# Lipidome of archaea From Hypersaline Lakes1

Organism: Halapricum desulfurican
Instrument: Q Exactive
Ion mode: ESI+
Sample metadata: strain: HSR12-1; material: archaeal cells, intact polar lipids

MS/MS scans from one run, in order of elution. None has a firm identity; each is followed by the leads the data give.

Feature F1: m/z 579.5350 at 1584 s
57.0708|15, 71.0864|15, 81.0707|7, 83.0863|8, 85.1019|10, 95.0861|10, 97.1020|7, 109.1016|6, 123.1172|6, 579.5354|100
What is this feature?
Likely formula C37H72O5 ([M+H-H2O]+, ion C37H71O4+). Likely class: Glycerolipids. Confidence 0.86.
Fragment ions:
- 57.0708 C4H9+
- 71.0864 C5H11+
- 81.0707 C6H9+
- 83.0863 C6H11+
- 85.1019 C6H13+
- 95.0861 C7H11+
- 97.1020 C7H13+
- 109.1016 C8H13+
- 123.1172 C9H15+
- 579.5354 precursor

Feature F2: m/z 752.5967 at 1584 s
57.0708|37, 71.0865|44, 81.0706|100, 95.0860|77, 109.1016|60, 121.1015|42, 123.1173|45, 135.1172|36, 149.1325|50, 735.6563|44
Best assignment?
Likely formula C51H74O3 ([M+NH4]+, ion C51H78NO3+). Confidence 0.77.
Fragment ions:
- 57.0708 C4H9+
- 71.0865 C5H11+
- 81.0706 C6H9+
- 95.0860 C7H11+
- 109.1016 C8H13+
- 121.1015 C9H13+
- 123.1173 C9H15+
- 135.1172 C10H15+
- 149.1325 C11H17+

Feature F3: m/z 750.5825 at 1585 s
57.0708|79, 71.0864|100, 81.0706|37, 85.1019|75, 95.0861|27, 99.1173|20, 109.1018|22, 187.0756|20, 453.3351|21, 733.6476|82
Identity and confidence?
Likely formula C51H72O3 ([M+NH4]+, ion C51H76NO3+). Likely class: Prenol lipids. This scan alone may not settle the call. Confidence 0.87.
Fragment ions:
- 57.0708 C4H9+
- 71.0864 C5H11+
- 81.0706 C6H9+
- 85.1019 C6H13+
- 95.0861 C7H11+
- 99.1173 C7H15+
- 109.1018 C8H13+
- 187.0756 C12H11O2+
